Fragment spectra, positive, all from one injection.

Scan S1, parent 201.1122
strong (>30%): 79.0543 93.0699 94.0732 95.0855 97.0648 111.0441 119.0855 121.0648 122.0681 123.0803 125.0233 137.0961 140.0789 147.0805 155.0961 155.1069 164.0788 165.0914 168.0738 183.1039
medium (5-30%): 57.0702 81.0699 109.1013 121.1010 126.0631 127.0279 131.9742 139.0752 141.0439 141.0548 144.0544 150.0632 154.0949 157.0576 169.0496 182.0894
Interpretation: C10H17O4+; most likely C10H16O4 as [M+H]+. No structure assigned. Observed at 138 s.
Peak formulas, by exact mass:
- 57.0702 C4H9+
- 79.0543 C6H7+
- 81.0699 C6H9+
- 93.0699 C7H9+
- 95.0855 C7H11+
- 97.0648 C6H9O+
- 109.1013 C8H13+ (loss of C2H4O4)
- 111.0441 C6H7O2+ (loss of C4H10O2)
- 119.0855 C9H11+ (loss of CH6O4)
- 121.0648 C8H9O+ (loss of C2H8O3)
- 121.1010 C9H13+ (loss of CH4O4)
- 123.0803 C8H11O+ (loss of C2H6O3)
- 137.0961 C9H13O+ (loss of CH2O2 + H2O)
- 139.0752 C8H11O2+ (loss of C2H6O2)
- 141.0548 C7H9O3+ (loss of C3H8O)
- 147.0805 C10H11O+ (loss of 3 H2O)
- 155.1069 C9H15O2+ (loss of CH2O2)
- 165.0914 C10H13O2+ (loss of 2 H2O)

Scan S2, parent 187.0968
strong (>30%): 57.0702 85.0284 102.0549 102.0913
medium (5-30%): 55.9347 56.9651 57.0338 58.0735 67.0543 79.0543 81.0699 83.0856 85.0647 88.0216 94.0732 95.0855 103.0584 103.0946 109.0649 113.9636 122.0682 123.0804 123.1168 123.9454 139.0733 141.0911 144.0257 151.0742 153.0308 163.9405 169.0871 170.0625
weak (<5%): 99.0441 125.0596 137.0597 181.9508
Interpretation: Tentative composition C9H15O4+. Observed at 132 s.

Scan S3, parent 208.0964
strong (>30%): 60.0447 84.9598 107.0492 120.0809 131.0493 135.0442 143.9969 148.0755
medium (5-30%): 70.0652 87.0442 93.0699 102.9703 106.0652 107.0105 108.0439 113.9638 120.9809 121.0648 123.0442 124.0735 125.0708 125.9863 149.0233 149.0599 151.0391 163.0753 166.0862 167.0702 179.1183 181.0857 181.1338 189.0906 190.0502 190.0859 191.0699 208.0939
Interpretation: Tentative composition C11H14NO3+. Observed at 142 s.
Peak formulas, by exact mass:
- 60.0447 C2H6NO+
- 70.0652 C4H8N+
- 87.0442 C4H7O2+
- 93.0699 C7H9+
- 106.0652 C7H8N+
- 107.0492 C7H7O+
- 108.0439 C6H6NO+
- 120.0809 C8H10N+ (loss of C3H4O3)
- 121.0648 C8H9O+ (loss of C3H5NO2)
- 123.0442 C7H7O2+ (loss of C4H7NO)
- 131.0493 C9H7O+ (loss of C2H7NO2)
- 135.0442 C8H7O2+ (loss of C3H7NO)
- 148.0755 C9H10NO+ (loss of C2H4O2)
- 149.0233 C8H5O3+ (loss of C3H9N)
- 149.0599 C9H9O2+ (loss of C2H5NO)
- 151.0391 C8H7O3+ (loss of C3H7N)
- 163.0753 C10H11O2+ (loss of CH3NO)
- 166.0862 C9H12NO2+ (loss of C2H2O)
- 167.0702 C9H11O3+ (loss of C2H3N)
- 181.0857 C10H13O3+ (loss of HCN)
- 190.0859 C11H12NO2+ (loss of H2O)
- 191.0699 C11H11O3+ (loss of NH3)

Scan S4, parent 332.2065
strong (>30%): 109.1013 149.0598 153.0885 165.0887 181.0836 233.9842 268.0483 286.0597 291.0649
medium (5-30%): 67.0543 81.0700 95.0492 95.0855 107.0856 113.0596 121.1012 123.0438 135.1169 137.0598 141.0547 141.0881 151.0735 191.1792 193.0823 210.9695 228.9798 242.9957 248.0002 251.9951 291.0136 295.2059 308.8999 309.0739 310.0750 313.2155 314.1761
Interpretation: Tentative composition C16H30NO6+. This scan alone may not settle the call. Much of the strong signal is not assigned to this ion. Observed at 130 s.

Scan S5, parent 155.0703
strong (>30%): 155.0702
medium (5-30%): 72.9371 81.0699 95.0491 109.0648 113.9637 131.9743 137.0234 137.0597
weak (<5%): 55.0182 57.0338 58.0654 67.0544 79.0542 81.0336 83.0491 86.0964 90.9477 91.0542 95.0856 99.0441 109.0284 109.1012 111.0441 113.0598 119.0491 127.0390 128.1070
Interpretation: Precursor loses H2O to 137.0597, CH2O2 to 109.0648, C2H4O2 to 95.0491, C2H2O3 to 81.0699. Small ions: 137.0597 C8H9O2+, 127.0390 C6H7O3+, 113.0598 C6H9O2+, 111.0441 C6H7O2+, 109.0648 C7H9O+, 109.0284 C6H5O2+, 99.0441 C5H7O2+, 95.0856 C7H11+, 95.0491 C6H7O+, 91.0542 C7H7+, 83.0491 C5H7O+, 81.0699 C6H9+, 81.0336 C5H5O+, 79.0542 C6H7+, 67.0544 C5H7+, 57.0338 C3H5O+. Observed at 135 s.

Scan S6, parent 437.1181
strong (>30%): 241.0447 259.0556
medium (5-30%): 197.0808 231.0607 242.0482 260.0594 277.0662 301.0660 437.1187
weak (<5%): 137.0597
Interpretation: No annotation. Observed at 153 s.

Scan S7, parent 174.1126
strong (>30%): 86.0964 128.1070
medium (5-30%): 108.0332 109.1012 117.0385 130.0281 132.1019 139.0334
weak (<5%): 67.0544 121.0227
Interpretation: [M+H]+ of C8H15NO3; a weak lead is N-acetyl-l-leucine, CC(=O)NC(CC(C)C)C(=O)O or something close to it. Class: Carboxylic acids and derivatives. Observed at 137 s.
Peak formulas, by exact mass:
- 67.0544 C5H7+
- 86.0964 C5H12N+ (loss of C3H4O3)
- 128.1070 C7H14NO+ (loss of CH2O2)
- 132.1019 C6H14NO2+ (loss of C2H2O)
Chance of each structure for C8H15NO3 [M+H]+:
- N-acetyl-l-leucine, CC(=O)NC(CC(C)C)C(=O)O (62%)
- N-Acetyl-allo-isoleucine, CCC(C)C(NC(C)=O)C(=O)O (6%)
- N-acetyl-d-norleucine, CCCCC(NC(C)=O)C(=O)O (6%)
- something else (26%)

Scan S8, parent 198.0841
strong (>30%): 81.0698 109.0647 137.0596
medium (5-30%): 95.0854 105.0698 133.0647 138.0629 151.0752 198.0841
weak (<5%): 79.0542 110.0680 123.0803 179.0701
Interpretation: C10H13O4+; most likely C10H12O4 as [M+H]+. No structure assigned. The selected precursor is its M+1 isotope peak. Observed at 155 s.

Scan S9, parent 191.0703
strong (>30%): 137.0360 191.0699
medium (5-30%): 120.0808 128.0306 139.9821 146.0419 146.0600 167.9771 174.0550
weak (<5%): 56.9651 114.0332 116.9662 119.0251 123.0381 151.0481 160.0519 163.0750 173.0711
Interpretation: Probably not a sample metabolite as such: calcium adduct ion, CaC5H15N2O3+. Observed at 151 s.

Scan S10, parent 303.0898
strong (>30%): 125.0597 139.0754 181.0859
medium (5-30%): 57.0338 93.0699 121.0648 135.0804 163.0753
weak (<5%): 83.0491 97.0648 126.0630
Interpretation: Candidate ion formulas, none certain: C13H19O6S+ (89% of fragment height). The first would be C13H18O6S as [M+H]+. If C13H19O6S+: assigned ions: 181.0859 C10H13O3+, 163.0753 C10H11O2+, 139.0754 C8H11O2+, 135.0804 C9H11O+, 125.0597 C7H9O2+, 121.0648 C8H9O+, 97.0648 C6H9O+, 93.0699 C7H9+, 83.0491 C5H7O+, 57.0338 C3H5O+. Observed at 139 s.

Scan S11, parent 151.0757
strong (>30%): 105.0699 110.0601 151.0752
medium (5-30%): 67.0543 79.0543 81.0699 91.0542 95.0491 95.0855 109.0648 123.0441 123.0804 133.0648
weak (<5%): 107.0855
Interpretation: Composition C9H11O2+; not identified further. Observed at 154 s.
Peak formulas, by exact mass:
- 67.0543 C5H7+ (loss of C4H4O2)
- 79.0543 C6H7+ (loss of C3H4O2)
- 81.0699 C6H9+ (loss of C3H2O2)
- 91.0542 C7H7+ (loss of C2H4O2)
- 95.0491 C6H7O+ (loss of C3H4O)
- 95.0855 C7H11+ (loss of C2O2)
- 105.0699 C8H9+ (loss of CH2O2)
- 107.0855 C8H11+ (loss of CO2)
- 109.0648 C7H9O+ (loss of C2H2O)
- 123.0441 C7H7O2+ (loss of C2H4)
- 123.0804 C8H11O+ (loss of CO)
- 133.0648 C9H9O+ (loss of H2O)
- 151.0752 C9H11O2+ precursor

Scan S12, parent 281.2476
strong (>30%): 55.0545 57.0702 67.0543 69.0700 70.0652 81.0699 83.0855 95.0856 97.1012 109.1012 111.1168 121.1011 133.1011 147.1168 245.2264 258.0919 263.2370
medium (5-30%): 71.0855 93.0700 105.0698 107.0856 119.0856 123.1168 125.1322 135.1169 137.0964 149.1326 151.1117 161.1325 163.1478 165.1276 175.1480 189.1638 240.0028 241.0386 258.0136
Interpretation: Precursor loses H2O to 263.2370, 2 H2O to 245.2264. Small ions: 165.1276 C11H17O+, 163.1478 C12H19+, 151.1117 C10H15O+, 149.1326 C11H17+, 137.0964 C9H13O+, 135.1169 C10H15+, 125.1322 C9H17+, 123.1168 C9H15+, 121.1011 C9H13+, 111.1168 C8H15+, 109.1012 C8H13+, 107.0856 C8H11+, 97.1012 C7H13+, 95.0856 C7H11+, 93.0700 C7H9+, 83.0855 C6H11+, 81.0699 C6H9+, 71.0855 C5H11+, 70.0652 C4H8N+, 69.0700 C5H9+, 67.0543 C5H7+, 57.0702 C4H9+, 55.0545 C4H7+. Observed at 136 s.

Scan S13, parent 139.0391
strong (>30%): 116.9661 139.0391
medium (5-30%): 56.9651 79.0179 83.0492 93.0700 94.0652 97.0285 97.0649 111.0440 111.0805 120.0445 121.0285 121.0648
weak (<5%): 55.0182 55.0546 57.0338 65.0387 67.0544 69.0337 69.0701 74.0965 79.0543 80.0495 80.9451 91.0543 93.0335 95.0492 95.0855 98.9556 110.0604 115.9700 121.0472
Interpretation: Composition C7H7O3+; not identified further. This scan alone may not settle the call. Observed at 143 s.

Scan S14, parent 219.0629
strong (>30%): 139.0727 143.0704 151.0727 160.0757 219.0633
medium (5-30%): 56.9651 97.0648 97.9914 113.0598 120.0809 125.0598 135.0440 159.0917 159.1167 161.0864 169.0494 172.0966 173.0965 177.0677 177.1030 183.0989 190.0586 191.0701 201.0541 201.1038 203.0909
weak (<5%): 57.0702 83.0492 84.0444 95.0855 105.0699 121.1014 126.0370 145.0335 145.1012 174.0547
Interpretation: Small ions: 169.0494 C8H9O4+, 143.0704 C7H11O3+, 125.0598 C7H9O2+, 113.0598 C6H9O2+, 105.0699 C8H9+, 97.0648 C6H9O+, 95.0855 C7H11+, 84.0444 C4H6NO+, 83.0492 C5H7O+, 57.0702 C4H9+. Observed at 139 s.

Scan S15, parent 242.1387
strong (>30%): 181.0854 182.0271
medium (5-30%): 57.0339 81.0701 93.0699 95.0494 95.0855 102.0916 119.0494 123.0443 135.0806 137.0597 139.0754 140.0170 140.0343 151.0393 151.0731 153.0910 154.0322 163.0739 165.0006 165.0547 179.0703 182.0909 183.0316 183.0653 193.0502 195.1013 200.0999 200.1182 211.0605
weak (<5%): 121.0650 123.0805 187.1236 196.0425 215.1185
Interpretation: Tentative composition C12H20NO4+. Much of the strong signal is not assigned to this ion. Observed at 148 s.

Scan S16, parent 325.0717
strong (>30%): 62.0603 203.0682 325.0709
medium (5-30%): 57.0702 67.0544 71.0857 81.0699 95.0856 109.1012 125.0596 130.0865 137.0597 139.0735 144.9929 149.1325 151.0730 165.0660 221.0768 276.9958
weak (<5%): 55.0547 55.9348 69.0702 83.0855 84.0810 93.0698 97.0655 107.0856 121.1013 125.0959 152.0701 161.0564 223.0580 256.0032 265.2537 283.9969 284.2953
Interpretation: Small ions: 130.0865 C6H12NO2+, 125.0596 C7H9O2+, 121.1013 C9H13+, 109.1012 C8H13+, 107.0856 C8H11+, 95.0856 C7H11+, 93.0698 C7H9+, 84.0810 C5H10N+, 83.0855 C6H11+, 81.0699 C6H9+, 71.0857 C5H11+, 69.0702 C5H9+, 67.0544 C5H7+, 62.0603 C2H8NO+, 57.0702 C4H9+, 55.0547 C4H7+. Observed at 131 s.

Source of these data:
Species: Alternaria
Mass spectrometer: Q Exactive
Study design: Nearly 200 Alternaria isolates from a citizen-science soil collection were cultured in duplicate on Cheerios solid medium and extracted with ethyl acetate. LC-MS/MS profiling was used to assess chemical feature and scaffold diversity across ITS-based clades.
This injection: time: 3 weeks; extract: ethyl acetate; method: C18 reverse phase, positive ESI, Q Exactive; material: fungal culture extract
Dataset: Chemical and Genetic Fungal Diversity
Tags: LCMS, ALTERNARIA
